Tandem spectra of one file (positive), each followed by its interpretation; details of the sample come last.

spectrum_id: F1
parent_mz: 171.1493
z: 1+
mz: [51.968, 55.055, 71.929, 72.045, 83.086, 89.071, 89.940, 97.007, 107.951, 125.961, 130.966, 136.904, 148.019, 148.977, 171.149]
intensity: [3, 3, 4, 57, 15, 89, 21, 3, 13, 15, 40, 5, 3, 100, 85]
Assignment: Ion formula probably C9H19N2O+. RT = 115 s

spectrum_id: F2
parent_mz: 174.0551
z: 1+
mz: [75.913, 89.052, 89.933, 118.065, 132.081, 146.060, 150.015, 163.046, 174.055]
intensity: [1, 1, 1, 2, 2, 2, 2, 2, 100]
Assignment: Ion formula probably C10H8NO2+. RT = 116 s

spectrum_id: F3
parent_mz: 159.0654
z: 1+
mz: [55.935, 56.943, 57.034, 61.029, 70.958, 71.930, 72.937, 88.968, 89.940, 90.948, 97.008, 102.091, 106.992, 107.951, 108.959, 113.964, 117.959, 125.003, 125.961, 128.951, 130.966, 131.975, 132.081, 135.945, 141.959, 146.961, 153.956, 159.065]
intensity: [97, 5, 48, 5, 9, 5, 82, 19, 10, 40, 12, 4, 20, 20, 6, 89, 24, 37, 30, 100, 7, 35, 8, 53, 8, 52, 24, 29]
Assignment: Ion formula probably C7H11O4+. This scan alone may not settle the call. Much of the strong signal is not assigned to this ion. RT = 117 s

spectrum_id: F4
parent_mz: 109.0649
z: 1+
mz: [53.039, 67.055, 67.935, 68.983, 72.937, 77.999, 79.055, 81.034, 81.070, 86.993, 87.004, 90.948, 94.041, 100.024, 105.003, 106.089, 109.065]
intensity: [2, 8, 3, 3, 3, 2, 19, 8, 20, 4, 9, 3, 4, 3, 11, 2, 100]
assignment: ["C4H5+ (loss of C3H4O)", "C5H7+ (loss of C2H2O)", null, null, null, null, "C6H7+ (loss of CH2O)", "C5H5O+ (loss of C2H4)", "C6H9+ (loss of CO)", null, null, null, "C6H6O+•", null, null, null, "C7H9O+ (precursor)"]
Assignment: Ion C7H9O+, likely [M+H]+ of C7H8O; structure open. RT = 117 s

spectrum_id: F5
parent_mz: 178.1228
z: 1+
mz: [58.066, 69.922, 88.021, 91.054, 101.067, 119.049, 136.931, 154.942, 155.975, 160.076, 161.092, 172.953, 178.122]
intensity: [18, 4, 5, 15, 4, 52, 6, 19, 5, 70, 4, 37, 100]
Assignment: Ion formula C11H16NO+; adduct and structure open. This scan alone may not settle the call. RT = 122 s

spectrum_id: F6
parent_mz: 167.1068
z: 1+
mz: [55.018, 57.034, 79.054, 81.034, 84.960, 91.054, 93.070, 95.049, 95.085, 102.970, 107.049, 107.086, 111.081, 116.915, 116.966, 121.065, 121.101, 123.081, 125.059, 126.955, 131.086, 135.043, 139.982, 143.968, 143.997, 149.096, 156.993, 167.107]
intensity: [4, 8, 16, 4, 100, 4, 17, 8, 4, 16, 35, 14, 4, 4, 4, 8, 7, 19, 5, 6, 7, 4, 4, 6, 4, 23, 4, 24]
assignment: [null, "C3H5O+", "C6H7+ (loss of C4H8O2)", null, null, null, "C7H9+ (loss of C3H6O2)", "C6H7O+ (loss of C4H8O)", "C7H11+ (loss of C3H4O2)", null, "C7H7O+ (loss of C3H8O)", "C8H11+ (loss of C2H4O2)", null, null, null, "C8H9O+ (loss of C2H6O)", "C9H13+ (loss of CH2O2)", "C8H11O+ (loss of C2H4O)", "C7H9O2+ (loss of C3H6)", null, "C10H11+ (loss of 2 H2O)", null, null, null, null, "C10H13O+ (loss of H2O)", null, "C10H15O2+ (precursor)"]
Assignment: Ion formula C10H15O2+; adduct and structure open. RT = 126 s.
Possible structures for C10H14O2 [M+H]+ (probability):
  Idramantone, O=C1C2CC3CC1CC(O)(C3)C2 0.22
  other 0.78

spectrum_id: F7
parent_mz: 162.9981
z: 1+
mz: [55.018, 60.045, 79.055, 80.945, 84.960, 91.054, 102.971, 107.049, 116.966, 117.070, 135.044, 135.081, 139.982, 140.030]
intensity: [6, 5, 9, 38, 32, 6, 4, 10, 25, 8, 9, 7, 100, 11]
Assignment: Reads as inorganic or metal-containing ion. RT = 127 s

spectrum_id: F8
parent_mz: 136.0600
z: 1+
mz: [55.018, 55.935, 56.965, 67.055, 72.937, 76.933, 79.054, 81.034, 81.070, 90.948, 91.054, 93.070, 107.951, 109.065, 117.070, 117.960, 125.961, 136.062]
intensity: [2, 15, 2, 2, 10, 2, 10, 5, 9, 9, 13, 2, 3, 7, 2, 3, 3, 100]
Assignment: Fragments with one fitting formula: 67.055 C5H7+. No confident formula. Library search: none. RT = 129 s

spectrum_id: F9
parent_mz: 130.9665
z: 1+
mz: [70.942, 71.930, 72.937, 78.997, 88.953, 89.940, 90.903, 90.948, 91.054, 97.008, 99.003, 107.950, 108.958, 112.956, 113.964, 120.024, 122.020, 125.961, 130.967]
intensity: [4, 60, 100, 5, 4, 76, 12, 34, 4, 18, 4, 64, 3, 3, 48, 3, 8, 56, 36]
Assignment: Probably not a sample metabolite as such: iron adduct ion, FeC2H5NO2+. RT = 129 s

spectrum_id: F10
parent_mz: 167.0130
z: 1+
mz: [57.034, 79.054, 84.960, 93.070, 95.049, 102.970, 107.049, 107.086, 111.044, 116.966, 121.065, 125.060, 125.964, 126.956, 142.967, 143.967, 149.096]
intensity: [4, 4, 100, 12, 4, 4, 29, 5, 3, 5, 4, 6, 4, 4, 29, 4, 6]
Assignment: Reads as inorganic or metal-containing ion. This scan alone may not settle the call. RT = 129 s

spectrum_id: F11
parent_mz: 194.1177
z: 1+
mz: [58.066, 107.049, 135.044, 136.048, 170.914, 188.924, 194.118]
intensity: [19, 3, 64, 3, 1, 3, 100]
assignment: ["C3H8N+", "C7H7O+ (loss of C4H9NO)", "C8H7O2+ (loss of C3H9N)", null, null, null, "C11H16NO2+ (precursor)"]
Assignment: Tentatively (4-carboxyphenyl)methyl-trimethylazanium, C[N+](C)(C)Cc1ccc(C(=O)O)cc1 (C11H16NO2, [M]+). RT = 130 s.
Possible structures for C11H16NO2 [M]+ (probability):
  (4-carboxyphenyl)methyl-trimethylazanium, C[N+](C)(C)Cc1ccc(C(=O)O)cc1 0.58
  (3-carboxyphenyl)methyl-trimethylazanium, C[N+](C)(C)Cc1cccc(C(=O)O)c1 0.06
  other 0.36

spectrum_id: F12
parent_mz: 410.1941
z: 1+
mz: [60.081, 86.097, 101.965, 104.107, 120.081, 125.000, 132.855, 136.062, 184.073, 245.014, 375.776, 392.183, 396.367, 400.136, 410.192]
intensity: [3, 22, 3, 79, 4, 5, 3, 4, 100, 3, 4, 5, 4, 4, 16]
assignment: [null, "C5H12N+", null, "C5H14NO+", "C8H10N+", "C2H6O4P+", null, null, "C5H15NO4P+", null, null, "C17H31NO7P+ (loss of H2O)", null, null, "C17H33NO8P+ (precursor)"]
Assignment: Tentatively the lipid LPC 9:1;O2 (C17H34NO9P, [M+H-H2O]+). RT = 132 s

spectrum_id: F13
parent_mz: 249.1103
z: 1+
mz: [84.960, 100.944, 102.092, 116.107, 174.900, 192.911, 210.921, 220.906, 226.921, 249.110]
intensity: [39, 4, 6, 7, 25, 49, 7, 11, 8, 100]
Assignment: Reads as inorganic or metal-containing ion. RT = 134 s

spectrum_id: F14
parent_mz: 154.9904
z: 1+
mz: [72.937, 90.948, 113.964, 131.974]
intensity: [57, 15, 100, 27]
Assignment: Reads as inorganic or metal-containing ion. RT = 134 s

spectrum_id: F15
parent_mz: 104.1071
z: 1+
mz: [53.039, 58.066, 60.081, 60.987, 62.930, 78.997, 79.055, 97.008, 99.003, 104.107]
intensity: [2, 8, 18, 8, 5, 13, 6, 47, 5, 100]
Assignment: Ion formula C5H14NO+; adduct and structure open. RT = 137 s

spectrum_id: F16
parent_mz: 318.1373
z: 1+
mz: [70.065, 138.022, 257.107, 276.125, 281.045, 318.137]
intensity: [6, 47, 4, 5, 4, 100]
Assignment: Ranked ion formulas (unconfirmed): C14H24NO5S+ 0.51. The first would be C14H23NO5S as [M+H]+. Under C14H24NO5S+: peaks explained: 276.125 C12H22NO4S+, 138.022 C3H8NO3S+, 70.065 C4H8N+. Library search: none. RT = 138 s

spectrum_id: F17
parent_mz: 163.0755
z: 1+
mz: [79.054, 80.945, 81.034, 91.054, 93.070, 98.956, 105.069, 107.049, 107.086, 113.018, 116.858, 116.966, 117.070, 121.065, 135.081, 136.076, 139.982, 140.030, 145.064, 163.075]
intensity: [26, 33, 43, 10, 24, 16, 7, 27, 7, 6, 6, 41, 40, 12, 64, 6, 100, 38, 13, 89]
assignment: ["C6H7+ (loss of C4H4O2)", null, "C5H5O+ (loss of C5H6O)", "C7H7+ (loss of C3H4O2)", "C7H9+ (loss of C3H2O2)", null, "C8H9+ (loss of C2H2O2)", "C7H7O+ (loss of C3H4O)", "C8H11+ (loss of C2O2)", null, null, null, "C9H9+ (loss of CH2O2)", "C8H9O+ (loss of C2H2O)", "C9H11O+ (loss of CO)", null, null, null, "C10H9O+ (loss of H2O)", "C10H11O2+ (precursor)"]
Assignment: Ion formula C10H11O2+; adduct and structure open. RT = 140 s

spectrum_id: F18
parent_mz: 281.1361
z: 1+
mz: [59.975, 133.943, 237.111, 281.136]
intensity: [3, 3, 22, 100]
assignment: [null, null, "C11H18NaO4+ (loss of C2H4O)", "C13H22NaO5+ (precursor)"]
Assignment: Ion formula probably C13H22NaO5+. This scan alone may not settle the call. RT = 145 s

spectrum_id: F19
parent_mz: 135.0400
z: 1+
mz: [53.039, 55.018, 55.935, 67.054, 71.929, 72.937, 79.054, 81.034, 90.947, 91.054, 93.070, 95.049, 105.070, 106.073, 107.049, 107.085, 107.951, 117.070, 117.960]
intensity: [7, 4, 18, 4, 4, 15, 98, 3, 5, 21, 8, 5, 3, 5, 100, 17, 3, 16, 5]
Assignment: Fragments with one fitting formula: 95.049 C6H7O+, 79.054 C6H7+. No confident formula. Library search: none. RT = 146 s

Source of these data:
Organism: Mus musculus
Mass spectrometer: Q Exactive
Preparation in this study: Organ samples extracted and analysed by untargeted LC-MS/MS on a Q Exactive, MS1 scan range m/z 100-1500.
Sex: female
Material: heart
Project: ABX 3D Mouse Plates 22-28
Tags: 3DMouse
